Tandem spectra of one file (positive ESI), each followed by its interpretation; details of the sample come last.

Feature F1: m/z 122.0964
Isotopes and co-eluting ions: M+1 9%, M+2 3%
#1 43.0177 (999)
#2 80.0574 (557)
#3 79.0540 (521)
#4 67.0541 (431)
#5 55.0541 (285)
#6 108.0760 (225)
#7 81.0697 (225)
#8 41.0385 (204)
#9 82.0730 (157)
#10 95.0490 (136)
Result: Ion formula probably C8H12N+. Much of the strong signal is not assigned to this ion. RT 15.0 min. Energy setting: 45.

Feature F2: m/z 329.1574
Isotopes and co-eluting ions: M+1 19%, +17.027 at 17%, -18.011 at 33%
#1 98.9839 (999)
#2 123.0414 (446) (C5H8NaO2+)
#3 183.0626 (402) (C7H12NaO4+ loss of C7H14O3)
#4 123.0802 (290) (C8H11O+)
#5 137.0571 (284) (C6H10NaO2+ loss of C8H16O5)
#6 255.1201 (242) (C11H20NaO5+ loss of C3H6O2)
#7 197.0781 (240) (C8H14NaO4+ loss of C6H12O3)
#8 97.0646 (235) (C6H9O+)
#9 95.0853 (196) (C7H11+)
#10 181.0834 (195) (C8H14NaO3+ loss of C6H12O4)
Result: Ion formula probably C14H26NaO7+. This spectrum alone may not be enough to confirm it. Confidence 0.53. RT 15.0 min. Energy setting: 35.

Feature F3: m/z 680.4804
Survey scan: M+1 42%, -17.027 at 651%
#1 663.4530 (999) (C42H64O4P+ loss of NH3)
#2 607.3907 (472) (C38H56O4P+ loss of C4H11N)
#3 551.3274 (116) (C34H48O4P+ loss of C8H19N)
#4 624.3882 (115)
#5 664.4567 (101)
#6 568.3254 (69)
#7 608.3941 (41)
#8 567.3209 (29)
#9 123.0803 (24)
#10 662.4407 (24)
Result: [M+NH4]+ of C42H63O4P; best candidate, uncertain: Tris(2,4-di-tert-butylphenyl)phosphate, CC(C)(C)c1ccc(OP(=O)(Oc2ccc(C(C)(C)C)cc2C(C)(C)C)Oc2ccc(C(C)(C)C)cc2C(C)(C)C)c(C(C)(C)C)c1. Another ion of the same compound would help confirm this. Confidence 0.51. RT 15.0 min. Energy setting: 20.

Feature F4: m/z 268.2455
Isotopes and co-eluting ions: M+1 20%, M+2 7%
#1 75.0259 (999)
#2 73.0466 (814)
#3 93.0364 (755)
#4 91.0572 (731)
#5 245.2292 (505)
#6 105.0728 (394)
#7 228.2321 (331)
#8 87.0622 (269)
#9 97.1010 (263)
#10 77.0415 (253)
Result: Not annotated. RT 15.0 min. Energy setting: 20.

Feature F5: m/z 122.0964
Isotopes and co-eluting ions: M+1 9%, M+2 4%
#1 42.0337 (999) (C2H4N+ loss of C6H8)
#2 46.9040 (96)
#3 41.9111 (92)
#4 100.0039 (82)
Result: Ion formula C8H12N+; adduct and structure open. This scan alone may not settle the call. Confidence 0.95. RT 15.0 min. Energy setting: 20.
Possible structures for C8H11N [M+H]+ (probability): 3,5-Xylidine, Cc1cc(C)cc(N)c1: 24%; N,N-Dimethylaniline, CN(C)c1ccccc1: 3%; other: 73%

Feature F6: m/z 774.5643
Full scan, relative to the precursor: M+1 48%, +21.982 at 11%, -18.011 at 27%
#1 184.0732 (999) (C5H15NO4P+)
#2 756.5527 (341) (C42H79NO8P+ loss of H2O)
#3 757.5558 (45)
#4 185.0766 (14)
Result: C42H81NO9P+; most likely C42H80NO9P as [M+H]+. No structure assigned. Likely class: Glycerophospholipids. Confidence 0.79. RT 15.0 min. Energy setting: 20.

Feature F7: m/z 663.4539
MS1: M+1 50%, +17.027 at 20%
#1 495.2655 (999) (C30H40O4P+ loss of C12H24)
#2 439.2029 (420) (C26H32O4P+)
#3 551.3279 (173) (C34H48O4P+ loss of C8H16)
#4 496.2687 (88)
#5 383.1403 (78) (C22H24O4P+)
#6 440.2063 (24)
#7 552.3305 (15)
#8 607.3910 (11)
#9 327.0776 (10)
Result: Likely Tris(2,4-di-tert-butylphenyl)phosphate, CC(C)(C)c1ccc(OP(=O)(Oc2ccc(C(C)(C)C)cc2C(C)(C)C)Oc2ccc(C(C)(C)C)cc2C(C)(C)C)c(C(C)(C)C)c1 (C42H63O4P, [M+H]+). Confidence 0.82. RT 15.0 min. Energy setting: 35.
Possible structures for C42H63O4P [M+H]+ (probability): Tris(2,4-di-tert-butylphenyl)phosphate, CC(C)(C)c1ccc(OP(=O)(Oc2ccc(C(C)(C)C)cc2C(C)(C)C)Oc2ccc(C(C)(C)C)cc2C(C)(C)C)c(C(C)(C)C)c1: 82%; other: 18%

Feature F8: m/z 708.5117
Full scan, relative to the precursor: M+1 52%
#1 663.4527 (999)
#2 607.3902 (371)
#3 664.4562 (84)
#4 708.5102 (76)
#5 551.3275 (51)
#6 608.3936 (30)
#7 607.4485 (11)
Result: Losses from the precursor: C2H7N to 663.4527. Candidate ion formulas, none certain: C44H71NO4P+ (score 0.26, explains 81%). RT 15.0 min. Energy setting: 20.

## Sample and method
Species: Homo sapiens
MS platform: Thermo Orbitrap Fusion Lumos Tribrid
Method: reversed-phase positive mode
Treatment: rapamycin (mTOR inhibitor)
Material: CAR-T cells
Health: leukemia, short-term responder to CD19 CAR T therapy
Sample metadata: outcome: Short term responders
Dataset: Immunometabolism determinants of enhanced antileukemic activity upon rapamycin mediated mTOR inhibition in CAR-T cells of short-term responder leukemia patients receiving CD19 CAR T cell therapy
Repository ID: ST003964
